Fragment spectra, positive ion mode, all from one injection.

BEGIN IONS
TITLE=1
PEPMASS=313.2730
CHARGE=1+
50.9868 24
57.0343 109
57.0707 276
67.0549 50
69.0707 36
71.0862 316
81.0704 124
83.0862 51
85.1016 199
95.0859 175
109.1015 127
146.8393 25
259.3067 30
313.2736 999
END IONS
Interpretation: Probably MG 16:0, C19H38O4, as [M+H-H2O]+. (p = 0.83). Eluted at 16.0 min.
Assigned peaks: 57.0343 C3H5O+; 57.0707 C4H9+; 67.0549 C5H7+; 69.0707 C5H9+; 71.0862 C5H11+; 81.0704 C6H9+; 83.0862 C6H11+; 85.1016 C6H13+; 95.0859 C7H11+; 109.1015 C8H13+; 313.2736 precursor

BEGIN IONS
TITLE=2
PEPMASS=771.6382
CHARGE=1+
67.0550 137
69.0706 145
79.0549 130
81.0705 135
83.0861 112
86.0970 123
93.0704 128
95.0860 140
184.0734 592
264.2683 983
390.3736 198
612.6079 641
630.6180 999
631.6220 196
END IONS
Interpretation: Composition C44H88N2O6P+; not identified further. (p = 0.98). Eluted at 16.0 min.
Assigned peaks: 67.0550 C5H7+; 69.0706 C5H9+; 79.0549 C6H7+; 81.0705 C6H9+; 83.0861 C6H11+; 86.0970 C5H12N+; 93.0704 C7H9+; 95.0860 C7H11+; 184.0734 C5H15NO4P+; 390.3736 C26H48NO+; 612.6079 C42H78NO+ (C2H10NO5P lost)

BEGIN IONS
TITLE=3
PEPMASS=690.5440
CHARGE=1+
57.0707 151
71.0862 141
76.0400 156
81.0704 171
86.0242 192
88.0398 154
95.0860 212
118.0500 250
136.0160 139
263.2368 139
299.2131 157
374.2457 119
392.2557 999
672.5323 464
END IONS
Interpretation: Small ions: 118.0500 C4H8NO3+, 95.0860 C7H11+, 88.0398 C3H6NO2+, 86.0242 C3H4NO2+, 81.0704 C6H9+, 76.0400 C2H6NO2+, 71.0862 C5H11+. No formula scored well. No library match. Eluted at 16.0 min.

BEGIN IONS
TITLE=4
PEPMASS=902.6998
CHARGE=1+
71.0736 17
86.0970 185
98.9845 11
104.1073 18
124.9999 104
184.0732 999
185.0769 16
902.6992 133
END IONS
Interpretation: Ion C54H97NO7P+, likely [M+H]+ of C54H96NO7P; structure open. (p = 0.85). Eluted at 16.0 min.
Assigned peaks: 86.0970 C5H12N+; 124.9999 C2H6O4P+; 184.0732 C5H15NO4P+; 902.6992 precursor

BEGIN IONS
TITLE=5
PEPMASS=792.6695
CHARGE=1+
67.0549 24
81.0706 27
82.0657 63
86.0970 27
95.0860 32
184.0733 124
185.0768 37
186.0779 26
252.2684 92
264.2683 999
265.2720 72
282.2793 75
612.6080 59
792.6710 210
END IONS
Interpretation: Composition C48H90NO7+; not identified further. Eluted at 16.0 min.

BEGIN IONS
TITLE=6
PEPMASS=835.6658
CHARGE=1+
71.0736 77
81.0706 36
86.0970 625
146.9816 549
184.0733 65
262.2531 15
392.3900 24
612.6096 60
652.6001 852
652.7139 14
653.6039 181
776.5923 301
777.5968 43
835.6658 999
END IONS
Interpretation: Composition C47H93N2NaO6P+; not identified further. Eluted at 16.1 min.

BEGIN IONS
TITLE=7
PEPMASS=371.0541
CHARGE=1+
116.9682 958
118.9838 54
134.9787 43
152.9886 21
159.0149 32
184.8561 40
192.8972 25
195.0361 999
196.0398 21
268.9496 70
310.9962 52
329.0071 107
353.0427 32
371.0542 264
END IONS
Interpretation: Reads as metal adduct ion. (p = 0.78). Eluted at 16.1 min.

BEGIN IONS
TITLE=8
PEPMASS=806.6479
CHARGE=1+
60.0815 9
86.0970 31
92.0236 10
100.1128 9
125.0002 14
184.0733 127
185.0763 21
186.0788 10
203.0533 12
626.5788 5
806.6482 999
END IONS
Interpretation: Small ions: 100.1128 C6H14N+, 86.0970 C5H12N+. No formula scored well. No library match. Eluted at 16.1 min.

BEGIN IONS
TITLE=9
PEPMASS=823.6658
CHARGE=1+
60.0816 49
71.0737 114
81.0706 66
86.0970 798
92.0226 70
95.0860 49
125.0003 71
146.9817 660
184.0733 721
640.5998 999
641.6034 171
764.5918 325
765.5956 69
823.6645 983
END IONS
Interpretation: Composition C46H93N2NaO6P+; not identified further. Class: Sphingolipids. (p = 0.98). Eluted at 16.1 min.
Assigned peaks: 60.0816 C3H10N+; 81.0706 C6H9+; 86.0970 C5H12N+; 95.0860 C7H11+; 146.9817 C2H5NaO4P+; 823.6645 precursor

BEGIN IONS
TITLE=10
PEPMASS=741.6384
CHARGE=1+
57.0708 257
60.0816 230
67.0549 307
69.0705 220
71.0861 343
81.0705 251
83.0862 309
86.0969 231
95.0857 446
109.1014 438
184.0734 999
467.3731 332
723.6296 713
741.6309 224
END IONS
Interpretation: Neutral losses: H2O to 723.6296. Small ions: 109.1014 C8H13+, 95.0857 C7H11+, 86.0969 C5H12N+, 83.0862 C6H11+, 81.0705 C6H9+, 71.0861 C5H11+, 69.0705 C5H9+, 67.0549 C5H7+. No formula scored well. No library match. Eluted at 16.1 min.

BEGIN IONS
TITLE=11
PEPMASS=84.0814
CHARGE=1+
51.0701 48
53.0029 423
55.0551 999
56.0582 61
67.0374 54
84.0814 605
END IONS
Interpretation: Tentative composition C5H10N+. (p = 0.85). Eluted at 16.1 min.
Assigned peaks: 55.0551 C4H7+ (CH3N lost); 84.0814 precursor

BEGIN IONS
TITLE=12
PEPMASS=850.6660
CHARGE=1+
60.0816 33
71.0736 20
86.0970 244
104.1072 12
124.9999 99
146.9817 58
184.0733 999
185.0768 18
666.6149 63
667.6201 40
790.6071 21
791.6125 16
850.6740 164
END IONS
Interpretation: Probably PC O-42:5, C50H92NO7P, as [M+H]+. (p = 0.89). Eluted at 16.1 min.
Assigned peaks: 86.0970 C5H12N+; 124.9999 C2H6O4P+; 184.0733 C5H15NO4P+; 850.6740 precursor

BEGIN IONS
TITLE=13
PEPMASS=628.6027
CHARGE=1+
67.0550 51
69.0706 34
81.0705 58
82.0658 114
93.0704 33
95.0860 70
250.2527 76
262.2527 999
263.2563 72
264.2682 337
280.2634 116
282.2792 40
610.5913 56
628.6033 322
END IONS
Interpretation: Composition C42H78NO2+; not identified further. Eluted at 16.1 min.

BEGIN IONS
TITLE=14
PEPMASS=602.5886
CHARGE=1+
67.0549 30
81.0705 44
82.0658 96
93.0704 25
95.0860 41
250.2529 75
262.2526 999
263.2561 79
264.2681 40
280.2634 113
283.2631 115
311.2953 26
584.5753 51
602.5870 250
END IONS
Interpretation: Composition C40H76NO2+; not identified further. Eluted at 16.2 min.

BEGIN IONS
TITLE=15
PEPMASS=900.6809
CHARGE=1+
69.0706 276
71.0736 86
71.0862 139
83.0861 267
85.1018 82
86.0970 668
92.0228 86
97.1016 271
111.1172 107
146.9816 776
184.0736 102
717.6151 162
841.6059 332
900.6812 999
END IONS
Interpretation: Small ions: 111.1172 C8H15+, 97.1016 C7H13+, 86.0970 C5H12N+, 85.1018 C6H13+, 83.0861 C6H11+, 71.0862 C5H11+, 69.0706 C5H9+. No formula scored well. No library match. Eluted at 16.2 min.

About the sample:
Mass spectrometer: Q-Exactive MS
Study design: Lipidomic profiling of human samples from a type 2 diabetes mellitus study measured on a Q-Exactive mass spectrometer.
Run type: pooled QC
Dataset: Lipidomic data of type 2 diabetes mellitus collected via Q-Exactive MS
Keywords: metabolomics
